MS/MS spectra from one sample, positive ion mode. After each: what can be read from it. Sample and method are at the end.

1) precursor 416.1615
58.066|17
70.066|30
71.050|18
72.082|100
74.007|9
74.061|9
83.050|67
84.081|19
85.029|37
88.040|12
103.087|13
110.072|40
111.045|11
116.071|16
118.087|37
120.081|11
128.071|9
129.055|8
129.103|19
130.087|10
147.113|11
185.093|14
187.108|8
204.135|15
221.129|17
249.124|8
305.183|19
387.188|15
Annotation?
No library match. Candidate ion formulas, none certain: C24H22N3O4+ 0.33. By mass alone: 147.113 C6H15N2O2+, 120.081 C8H10N+, 118.087 C5H12NO2+, 116.071 C5H10NO2+, 103.087 C4H11N2O+, 88.040 C3H6NO2+, 85.029 C4H5O2+, 84.081 C5H10N+, 83.050 C5H7O+, 74.061 C3H8NO+, 72.082 C4H10N+, 71.050 C4H7O+, 70.066 C4H8N+, 58.066 C3H8N+. Commonly read as 84.081 (lysine or pipecolate immonium), 70.066 (proline immonium), though other structures fit. Elutes at 7.1 min.

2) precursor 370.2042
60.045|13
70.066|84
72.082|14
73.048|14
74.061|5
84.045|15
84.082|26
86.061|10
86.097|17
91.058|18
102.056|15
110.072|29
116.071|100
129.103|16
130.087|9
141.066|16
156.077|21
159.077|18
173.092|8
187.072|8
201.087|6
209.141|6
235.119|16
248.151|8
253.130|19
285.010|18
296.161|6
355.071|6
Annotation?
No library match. No formula scored well. By mass alone: 173.092 C7H13N2O3+, 159.077 C6H11N2O3+, 156.077 C6H10N3O2+, 141.066 C6H9N2O2+, 116.071 C5H10NO2+, 102.056 C4H8NO2+, 86.097 C5H12N+, 86.061 C4H8NO+, 84.082 C5H10N+, 84.045 C4H6NO+, 74.061 C3H8NO+, 72.082 C4H10N+, 70.066 C4H8N+, 60.045 C2H6NO+. Commonly read as 86.097 (leucine or isoleucine immonium), 84.082 (lysine or pipecolate immonium), 84.045 (glutamate or glutamine fragment), though other structures fit. Elutes at 7.1 min.

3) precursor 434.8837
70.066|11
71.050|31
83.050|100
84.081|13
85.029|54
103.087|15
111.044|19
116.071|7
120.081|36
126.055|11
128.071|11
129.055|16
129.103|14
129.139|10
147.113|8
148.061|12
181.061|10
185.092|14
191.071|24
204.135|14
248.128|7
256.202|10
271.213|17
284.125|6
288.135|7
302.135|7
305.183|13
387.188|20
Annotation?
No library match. No formula scored well. By mass alone: 147.113 C6H15N2O2+, 129.139 C7H17N2+, 120.081 C8H10N+, 116.071 C5H10NO2+, 103.087 C4H11N2O+, 85.029 C4H5O2+, 84.081 C5H10N+, 83.050 C5H7O+, 71.050 C4H7O+, 70.066 C4H8N+. Commonly read as 120.081 (phenylalanine immonium), though other structures fit. Elutes at 7.1 min.

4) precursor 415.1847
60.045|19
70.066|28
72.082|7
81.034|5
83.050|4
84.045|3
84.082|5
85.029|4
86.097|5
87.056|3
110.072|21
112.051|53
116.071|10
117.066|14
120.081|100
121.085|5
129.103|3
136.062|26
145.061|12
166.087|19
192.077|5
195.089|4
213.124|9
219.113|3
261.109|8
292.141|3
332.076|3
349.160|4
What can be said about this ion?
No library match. Candidate ion formulas, none certain: C18H23N8O4+ 0.11. By mass alone: 145.061 C5H9N2O3+, 120.081 C8H10N+, 117.066 C4H9N2O2+, 116.071 C5H10NO2+, 84.082 C5H10N+, 72.082 C4H10N+, 70.066 C4H8N+, 60.045 C2H6NO+. Commonly read as 120.081 (phenylalanine immonium), 70.066 (proline immonium), though other structures fit. Elutes at 7.2 min.

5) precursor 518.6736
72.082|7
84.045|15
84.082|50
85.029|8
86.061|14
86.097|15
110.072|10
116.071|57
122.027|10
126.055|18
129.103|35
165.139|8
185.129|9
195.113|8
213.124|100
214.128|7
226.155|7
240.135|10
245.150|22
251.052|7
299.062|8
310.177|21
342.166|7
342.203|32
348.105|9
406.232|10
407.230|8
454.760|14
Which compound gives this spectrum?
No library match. No formula scored well. By mass alone: 165.139 C10H17N2+, 116.071 C5H10NO2+, 86.097 C5H12N+, 86.061 C4H8NO+, 85.029 C4H5O2+, 84.082 C5H10N+, 84.045 C4H6NO+, 72.082 C4H10N+. Commonly read as 86.097 (leucine or isoleucine immonium), 84.082 (lysine or pipecolate immonium), 84.045 (glutamate or glutamine fragment), though other structures fit. Elutes at 7.2 min.

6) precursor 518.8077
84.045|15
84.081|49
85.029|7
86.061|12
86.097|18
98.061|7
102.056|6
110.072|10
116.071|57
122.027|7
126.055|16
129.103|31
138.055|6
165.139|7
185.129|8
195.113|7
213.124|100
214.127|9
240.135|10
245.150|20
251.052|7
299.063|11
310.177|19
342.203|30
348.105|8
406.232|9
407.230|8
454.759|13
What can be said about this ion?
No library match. No formula scored well. By mass alone: 165.139 C10H17N2+, 116.071 C5H10NO2+, 102.056 C4H8NO2+, 98.061 C5H8NO+, 86.097 C5H12N+, 86.061 C4H8NO+, 85.029 C4H5O2+, 84.081 C5H10N+, 84.045 C4H6NO+. Commonly read as 86.097 (leucine or isoleucine immonium), 84.081 (lysine or pipecolate immonium), though other structures fit. Elutes at 7.2 min.

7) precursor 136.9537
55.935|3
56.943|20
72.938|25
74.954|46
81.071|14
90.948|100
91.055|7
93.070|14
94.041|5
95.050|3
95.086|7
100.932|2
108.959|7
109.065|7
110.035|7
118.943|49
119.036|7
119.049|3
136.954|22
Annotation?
Likely inorganic or metal-containing ion. Confidence 0.80. Elutes at 7.2 min.

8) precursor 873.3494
72.045|3
84.045|25 C4H6NO+
96.045|9 C5H6NO+
97.029|4
98.061|8 C5H8NO+
126.055|55 C6H8NO2+
127.039|2
138.055|100 C7H8NO2+
144.066|52 C6H10NO3+
168.066|55 C8H10NO3+
186.077|41 C8H12NO4+
188.092|2
204.087|65 C8H14NO5+
216.087|48 C9H14NO5+
234.097|96 C9H16NO6+
252.108|17 C9H18NO7+
419.167|5
437.177|3
Best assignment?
Best ion formula, uncertain: C34H57N4O22+. Likely class: Organooxygen compounds. Confidence 0.75. Elutes at 7.2 min.

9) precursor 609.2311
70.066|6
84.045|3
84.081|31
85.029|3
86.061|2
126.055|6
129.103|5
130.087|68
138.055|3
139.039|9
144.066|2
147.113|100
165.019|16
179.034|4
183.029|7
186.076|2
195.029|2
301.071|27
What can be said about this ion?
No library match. Candidate ion formulas, none certain: C28H37N2O13+ 0.12. By mass alone: 147.113 C6H15N2O2+, 84.081 C5H10N+, 70.066 C4H8N+. Commonly read as 84.081 (lysine or pipecolate immonium), though other structures fit. Elutes at 7.3 min.

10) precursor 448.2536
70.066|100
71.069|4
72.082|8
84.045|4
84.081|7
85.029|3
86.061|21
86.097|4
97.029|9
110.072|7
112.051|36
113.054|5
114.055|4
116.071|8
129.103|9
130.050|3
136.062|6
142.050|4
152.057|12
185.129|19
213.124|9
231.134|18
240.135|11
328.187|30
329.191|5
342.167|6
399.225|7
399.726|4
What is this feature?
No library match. No formula scored well. By mass alone: 116.071 C5H10NO2+, 97.029 C5H5O2+, 86.061 C4H8NO+, 84.081 C5H10N+, 72.082 C4H10N+, 70.066 C4H8N+. Commonly read as 70.066 (proline immonium), though other structures fit. Elutes at 7.3 min.

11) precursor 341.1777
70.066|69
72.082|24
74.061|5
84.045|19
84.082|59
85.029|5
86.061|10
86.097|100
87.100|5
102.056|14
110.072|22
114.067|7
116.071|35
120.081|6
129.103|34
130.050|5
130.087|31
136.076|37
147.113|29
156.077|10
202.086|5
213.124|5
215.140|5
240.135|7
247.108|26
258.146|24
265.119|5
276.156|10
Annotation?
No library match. No formula scored well. By mass alone: 156.077 C6H10N3O2+, 120.081 C8H10N+, 116.071 C5H10NO2+, 102.056 C4H8NO2+, 86.097 C5H12N+, 86.061 C4H8NO+, 84.082 C5H10N+, 84.045 C4H6NO+, 74.061 C3H8NO+, 72.082 C4H10N+, 70.066 C4H8N+. Commonly read as 86.097 (leucine or isoleucine immonium), 84.082 (lysine or pipecolate immonium), 84.045 (glutamate or glutamine fragment), though other structures fit. Elutes at 7.3 min.

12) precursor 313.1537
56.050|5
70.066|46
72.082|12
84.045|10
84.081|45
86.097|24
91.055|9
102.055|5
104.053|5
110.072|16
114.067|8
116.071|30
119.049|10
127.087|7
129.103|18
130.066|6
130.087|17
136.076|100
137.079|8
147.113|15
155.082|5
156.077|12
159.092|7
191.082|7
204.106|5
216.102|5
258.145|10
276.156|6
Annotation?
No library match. Candidate ion formulas, none certain: C18H21N2O3+ 0.13. By mass alone: 159.092 C10H11N2+, 147.113 C6H15N2O2+, 130.066 C9H8N+, 116.071 C5H10NO2+, 91.055 C7H7+, 86.097 C5H12N+, 84.081 C5H10N+, 84.045 C4H6NO+, 72.082 C4H10N+, 70.066 C4H8N+. Commonly read as 86.097 (leucine or isoleucine immonium), 84.081 (lysine or pipecolate immonium), 70.066 (proline immonium), though other structures fit. Elutes at 7.3 min.

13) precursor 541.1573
70.066|19 C4H8N+
72.082|4 C4H10N+
81.034|86 C5H5O+
84.045|5 C4H6NO+
84.081|8 C5H10N+
85.029|4 C4H5O2+
86.061|4
86.097|3
97.029|3
110.072|5 C5H8N3+
112.051|100 C4H6N3O+
116.071|7 C5H10NO2+
126.055|6 C6H8NO2+
129.103|3
136.062|39 C5H6N5+
138.055|4
144.066|3
156.077|2
161.060|9
216.088|56
Annotation?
Best ion formula, uncertain: C19H26N8O9P+. Confidence 0.90. Elutes at 7.3 min.

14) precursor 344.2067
70.066|73 C4H8N+
72.082|25 C4H10N+
74.061|8 C3H8NO+
84.045|20 C4H6NO+
84.081|47 C5H10N+
85.029|5 C4H5O2+
86.097|100 C5H12N+
87.100|5
101.072|5
102.055|8 C4H8NO2+
110.072|24
114.067|7
116.071|44 C5H10NO2+
120.081|6 C8H10N+
128.071|5 C6H10NO2+
129.066|8
129.103|28
130.050|9 C5H8NO3+
130.087|14 C6H12NO2+
136.076|6 C8H10NO+
147.113|11
156.077|10
197.129|18
204.135|15
215.140|7
231.147|5
314.183|5
315.165|11
Best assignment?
Best ion formula, uncertain: C17H30NO6+. The call may need more than this one scan. Confidence 0.62. Elutes at 7.3 min.

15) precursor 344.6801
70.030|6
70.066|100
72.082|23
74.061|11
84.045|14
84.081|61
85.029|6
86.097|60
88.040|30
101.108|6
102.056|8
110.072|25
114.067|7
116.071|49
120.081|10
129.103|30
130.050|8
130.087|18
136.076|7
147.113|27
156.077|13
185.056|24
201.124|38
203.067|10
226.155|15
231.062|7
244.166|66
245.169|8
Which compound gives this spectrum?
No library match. No formula scored well. By mass alone: 130.050 C5H8NO3+, 120.081 C8H10N+, 116.071 C5H10NO2+, 102.056 C4H8NO2+, 101.108 C5H13N2+, 88.040 C3H6NO2+, 86.097 C5H12N+, 85.029 C4H5O2+, 84.081 C5H10N+, 84.045 C4H6NO+, 74.061 C3H8NO+, 72.082 C4H10N+, 70.066 C4H8N+, 70.030 C3H4NO+. Commonly read as 86.097 (leucine or isoleucine immonium), 84.081 (lysine or pipecolate immonium), 70.066 (proline immonium), though other structures fit. Elutes at 7.4 min.

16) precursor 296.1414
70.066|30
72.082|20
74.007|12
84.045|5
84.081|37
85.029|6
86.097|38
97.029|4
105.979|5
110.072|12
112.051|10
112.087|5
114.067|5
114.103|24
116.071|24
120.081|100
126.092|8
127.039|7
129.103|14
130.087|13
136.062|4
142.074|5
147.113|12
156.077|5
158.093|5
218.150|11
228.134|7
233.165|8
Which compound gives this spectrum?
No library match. Candidate ion formulas, none certain: C16H23ClNO2+ 0.16. By mass alone: 120.081 C8H10N+, 116.071 C5H10NO2+, 86.097 C5H12N+, 85.029 C4H5O2+, 84.081 C5H10N+, 84.045 C4H6NO+, 72.082 C4H10N+, 70.066 C4H8N+. Commonly read as 120.081 (phenylalanine immonium), 84.081 (lysine or pipecolate immonium), 70.066 (proline immonium), though other structures fit. Elutes at 7.4 min.

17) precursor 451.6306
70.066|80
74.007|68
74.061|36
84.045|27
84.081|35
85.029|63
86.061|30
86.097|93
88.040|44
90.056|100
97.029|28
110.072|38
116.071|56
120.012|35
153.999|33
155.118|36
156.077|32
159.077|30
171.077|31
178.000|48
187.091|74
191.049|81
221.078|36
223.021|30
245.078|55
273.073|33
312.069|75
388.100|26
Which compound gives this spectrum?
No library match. No formula scored well. By mass alone: 171.077 C7H11N2O3+, 159.077 C6H11N2O3+, 156.077 C6H10N3O2+, 116.071 C5H10NO2+, 97.029 C5H5O2+, 90.056 C3H8NO2+, 88.040 C3H6NO2+, 86.097 C5H12N+, 86.061 C4H8NO+, 85.029 C4H5O2+, 84.081 C5H10N+, 84.045 C4H6NO+, 74.061 C3H8NO+, 70.066 C4H8N+. Commonly read as 86.097 (leucine or isoleucine immonium), 84.081 (lysine or pipecolate immonium), 84.045 (glutamate or glutamine fragment), though other structures fit. Elutes at 7.4 min.

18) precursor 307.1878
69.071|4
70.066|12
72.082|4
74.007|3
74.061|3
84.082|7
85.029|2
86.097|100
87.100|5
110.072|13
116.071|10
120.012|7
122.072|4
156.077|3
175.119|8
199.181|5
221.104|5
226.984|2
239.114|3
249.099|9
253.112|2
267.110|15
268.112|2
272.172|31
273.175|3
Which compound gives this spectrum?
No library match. No formula scored well. By mass alone: 116.071 C5H10NO2+, 86.097 C5H12N+, 84.082 C5H10N+, 70.066 C4H8N+. Commonly read as 86.097 (leucine or isoleucine immonium), though other structures fit. Elutes at 7.5 min.

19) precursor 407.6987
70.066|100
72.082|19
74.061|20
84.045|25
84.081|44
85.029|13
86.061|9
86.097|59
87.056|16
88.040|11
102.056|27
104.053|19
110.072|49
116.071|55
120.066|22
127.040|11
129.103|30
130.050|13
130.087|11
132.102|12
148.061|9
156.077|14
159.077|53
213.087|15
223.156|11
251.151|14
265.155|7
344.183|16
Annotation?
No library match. No formula scored well. By mass alone: 159.077 C6H11N2O3+, 156.077 C6H10N3O2+, 130.050 C5H8NO3+, 127.040 C6H7O3+, 120.066 C4H10NO3+, 116.071 C5H10NO2+, 102.056 C4H8NO2+, 88.040 C3H6NO2+, 87.056 C3H7N2O+, 86.097 C5H12N+, 86.061 C4H8NO+, 85.029 C4H5O2+, 84.081 C5H10N+, 84.045 C4H6NO+, 74.061 C3H8NO+, 72.082 C4H10N+, 70.066 C4H8N+. Commonly read as 86.097 (leucine or isoleucine immonium), 84.081 (lysine or pipecolate immonium), 84.045 (glutamate or glutamine fragment), though other structures fit. Elutes at 7.5 min.

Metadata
Sample origin: Mus musculus
Acquired on: Q-Exactive
Study design: Fecal samples of C57BL/6 mice exposed to cadmium or arsenic in drinking water for two weeks, with controls.
Time: 2 weeks exposure
Material: feces
Medium: drinking water
Method: nanoLC Q-Exactive positive DDA
Strain: C57BL/6
Data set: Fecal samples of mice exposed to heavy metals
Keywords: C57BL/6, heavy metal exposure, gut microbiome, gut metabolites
